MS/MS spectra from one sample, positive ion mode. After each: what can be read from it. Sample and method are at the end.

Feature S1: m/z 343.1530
strong (>30%): 163.075 [C10H11O2+ from *CC(C)OC(=O)c1ccccc1]
medium (5-30%): 105.031 163.038 [C9H7O3+] 164.089 281.124 309.208 341.269
weak (<5%): 285.227
Interpretation: [M+H]+ of C20H22O5, probably Di(propylene glycol) dibenzoate, CC(COCC(C)OC(=O)c1ccccc1)OC(=O)c1ccccc1. A better scan would help confirm this. RT 8.7 min.
Chance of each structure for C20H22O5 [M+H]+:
  0.76 Di(propylene glycol) dibenzoate, CC(COCC(C)OC(=O)c1ccccc1)OC(=O)c1ccccc1
  0.04 2-(2-benzoyloxypropoxy)propyl benzoate, CC(COC(=O)c1ccccc1)OCC(C)OC(=O)c1ccccc1
  0.20 other

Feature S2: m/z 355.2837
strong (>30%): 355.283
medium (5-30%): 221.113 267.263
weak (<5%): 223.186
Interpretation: Tentative composition C21H39O4+. RT 8.8 min.

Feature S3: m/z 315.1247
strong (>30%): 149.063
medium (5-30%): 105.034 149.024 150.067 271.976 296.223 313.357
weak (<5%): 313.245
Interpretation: Tentative composition C18H19O5+. Some main peaks are unassigned, so the spectrum may be mixed. RT 8.9 min.

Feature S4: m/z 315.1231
strong (>30%): 149.059 [C9H9O2+ from *CCOC(=O)c1ccccc1]
medium (5-30%): 105.029 150.063 163.118 180.084 243.155 277.166 296.110 308.885 315.123 [C18H19O5+ (precursor)]
Interpretation: [M+H]+ of C18H18O5, probably Diethylene glycol dibenzoate, O=C(OCCOCCOC(=O)c1ccccc1)c1ccccc1. RT 8.9 min.
Chance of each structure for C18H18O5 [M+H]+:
  0.80 Diethylene glycol dibenzoate, O=C(OCCOCCOC(=O)c1ccccc1)c1ccccc1
  0.20 other

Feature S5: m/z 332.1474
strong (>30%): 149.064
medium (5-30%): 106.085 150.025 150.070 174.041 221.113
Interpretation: Ion formula C18H22NO5+; adduct and structure open. A better scan would help confirm this. Some main peaks are unassigned, so the spectrum may be mixed. RT 8.9 min.

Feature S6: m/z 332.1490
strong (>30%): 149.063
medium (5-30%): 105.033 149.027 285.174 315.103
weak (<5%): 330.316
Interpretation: Ion formula C18H22NO5+; adduct and structure open. A better scan would help confirm this. Some main peaks are unassigned, so the spectrum may be mixed. RT 9.1 min.

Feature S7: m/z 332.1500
strong (>30%): 149.060 [C9H9O2+]
medium (5-30%): 105.038 149.023 [C8H5O3+] 151.099 203.133 209.119 [C12H17O3+] 330.189
Interpretation: Ion formula C18H22NO5+; adduct and structure open. A better scan would help confirm this. RT 9.2 min.

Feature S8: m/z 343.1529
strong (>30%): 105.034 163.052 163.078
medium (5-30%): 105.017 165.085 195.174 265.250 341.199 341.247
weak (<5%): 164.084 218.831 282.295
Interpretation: Ion formula C20H23O5+; adduct and structure open. A better scan would help confirm this. Some main peaks are unassigned, so the spectrum may be mixed. RT 9.2 min.

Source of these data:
Instrument: maXis
Study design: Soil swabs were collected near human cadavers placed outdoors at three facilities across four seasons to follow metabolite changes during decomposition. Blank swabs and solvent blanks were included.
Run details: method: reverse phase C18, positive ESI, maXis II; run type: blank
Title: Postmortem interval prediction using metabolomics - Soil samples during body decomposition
